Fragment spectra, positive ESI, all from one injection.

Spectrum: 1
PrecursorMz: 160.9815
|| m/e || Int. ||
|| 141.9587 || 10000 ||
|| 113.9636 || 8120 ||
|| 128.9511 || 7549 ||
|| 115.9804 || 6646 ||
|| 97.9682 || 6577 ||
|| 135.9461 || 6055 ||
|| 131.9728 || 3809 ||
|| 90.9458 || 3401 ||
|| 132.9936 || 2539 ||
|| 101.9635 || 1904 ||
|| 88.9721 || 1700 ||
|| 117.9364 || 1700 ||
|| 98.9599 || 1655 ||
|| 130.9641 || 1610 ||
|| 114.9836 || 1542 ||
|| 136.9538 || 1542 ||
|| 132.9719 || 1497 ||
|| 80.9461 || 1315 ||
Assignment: Reads as inorganic or metal-containing ion. Eluted at 900 s.

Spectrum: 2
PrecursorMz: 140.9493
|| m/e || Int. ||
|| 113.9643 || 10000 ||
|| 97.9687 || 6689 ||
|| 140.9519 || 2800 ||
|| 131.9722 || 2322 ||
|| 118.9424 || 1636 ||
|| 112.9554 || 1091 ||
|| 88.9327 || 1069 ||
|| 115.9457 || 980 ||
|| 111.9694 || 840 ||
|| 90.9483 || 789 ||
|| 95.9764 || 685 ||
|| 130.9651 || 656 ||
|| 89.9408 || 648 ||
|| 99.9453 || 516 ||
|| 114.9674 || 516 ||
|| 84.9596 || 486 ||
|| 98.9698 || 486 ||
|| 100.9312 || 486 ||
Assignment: Reads as inorganic or metal-containing ion. Eluted at 898 s.

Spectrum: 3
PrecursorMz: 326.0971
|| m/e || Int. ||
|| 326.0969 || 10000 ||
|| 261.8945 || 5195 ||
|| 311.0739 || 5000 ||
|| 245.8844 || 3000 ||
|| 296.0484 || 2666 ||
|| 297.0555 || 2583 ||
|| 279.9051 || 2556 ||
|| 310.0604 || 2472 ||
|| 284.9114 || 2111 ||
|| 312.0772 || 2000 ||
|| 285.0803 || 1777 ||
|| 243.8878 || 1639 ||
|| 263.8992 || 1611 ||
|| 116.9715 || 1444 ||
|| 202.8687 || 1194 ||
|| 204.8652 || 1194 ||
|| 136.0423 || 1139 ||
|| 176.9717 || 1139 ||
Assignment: Best ion formula, uncertain: C17H16N3O2S+. This scan alone may not settle the call. Eluted at 831 s.

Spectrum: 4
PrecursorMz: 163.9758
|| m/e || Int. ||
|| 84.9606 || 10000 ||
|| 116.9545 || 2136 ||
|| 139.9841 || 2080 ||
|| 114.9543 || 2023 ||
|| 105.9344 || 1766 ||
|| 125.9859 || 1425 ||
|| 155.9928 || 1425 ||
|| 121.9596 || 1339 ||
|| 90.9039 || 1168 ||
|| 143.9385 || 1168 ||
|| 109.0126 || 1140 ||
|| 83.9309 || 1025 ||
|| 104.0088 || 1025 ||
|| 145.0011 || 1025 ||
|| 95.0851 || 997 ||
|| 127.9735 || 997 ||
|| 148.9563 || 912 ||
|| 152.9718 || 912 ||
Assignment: Reads as inorganic or metal-containing ion. Eluted at 901 s.

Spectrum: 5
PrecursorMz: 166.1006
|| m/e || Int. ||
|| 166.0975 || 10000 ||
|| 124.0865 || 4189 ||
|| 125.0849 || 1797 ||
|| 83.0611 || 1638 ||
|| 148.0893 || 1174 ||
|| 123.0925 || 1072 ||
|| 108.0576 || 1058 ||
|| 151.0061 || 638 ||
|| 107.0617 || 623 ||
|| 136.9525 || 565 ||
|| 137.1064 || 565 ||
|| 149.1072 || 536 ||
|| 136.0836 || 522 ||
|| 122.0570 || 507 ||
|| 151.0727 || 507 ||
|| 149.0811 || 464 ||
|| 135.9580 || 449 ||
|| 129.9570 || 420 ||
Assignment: Losses from the precursor: H2O to 148.0893. Formula: undetermined. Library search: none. Eluted at 860 s.

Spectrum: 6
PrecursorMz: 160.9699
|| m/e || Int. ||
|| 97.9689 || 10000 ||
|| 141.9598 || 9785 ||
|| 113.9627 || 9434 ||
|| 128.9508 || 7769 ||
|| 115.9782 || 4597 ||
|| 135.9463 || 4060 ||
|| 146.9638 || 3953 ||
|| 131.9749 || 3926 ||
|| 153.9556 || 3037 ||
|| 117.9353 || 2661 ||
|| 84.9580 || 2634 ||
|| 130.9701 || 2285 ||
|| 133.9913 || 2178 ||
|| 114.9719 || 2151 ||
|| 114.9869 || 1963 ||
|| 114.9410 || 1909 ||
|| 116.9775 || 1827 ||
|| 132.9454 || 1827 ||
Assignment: Reads as inorganic or metal-containing ion. Eluted at 899 s.

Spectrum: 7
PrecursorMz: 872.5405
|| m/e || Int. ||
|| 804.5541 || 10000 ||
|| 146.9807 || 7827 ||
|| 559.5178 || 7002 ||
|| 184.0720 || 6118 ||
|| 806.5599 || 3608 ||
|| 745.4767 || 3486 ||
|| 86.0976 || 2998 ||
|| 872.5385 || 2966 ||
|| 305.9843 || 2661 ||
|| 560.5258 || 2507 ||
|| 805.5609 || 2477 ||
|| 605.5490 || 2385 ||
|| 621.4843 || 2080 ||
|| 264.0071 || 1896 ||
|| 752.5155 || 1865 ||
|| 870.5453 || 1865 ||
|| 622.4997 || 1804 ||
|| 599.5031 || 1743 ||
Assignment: Best ion formula, uncertain: C47H80NNaO10P+. This ion alone may not settle the call. Eluted at 855 s.
Fragment ions: 872.5385: C47H80NNaO10P+ (precursor); 805.5609: C46H80NO8P+•; 560.5258: C33H70NO5+; 146.9807: C3HNO6+•

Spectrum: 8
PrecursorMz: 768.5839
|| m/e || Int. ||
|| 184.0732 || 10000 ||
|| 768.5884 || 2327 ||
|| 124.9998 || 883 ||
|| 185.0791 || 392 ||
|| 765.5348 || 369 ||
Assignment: Best ion formula, uncertain: C44H81NO7P+. The selected precursor is its M+2 isotope peak. Eluted at 855 s.

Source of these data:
Organism: Homo sapiens
MS platform: maXis 4G
Preparation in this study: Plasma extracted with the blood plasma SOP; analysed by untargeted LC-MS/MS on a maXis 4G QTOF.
Clinical group: liver cirrhosis
Material: blood plasma
Project: Nobel twin study blood plasma
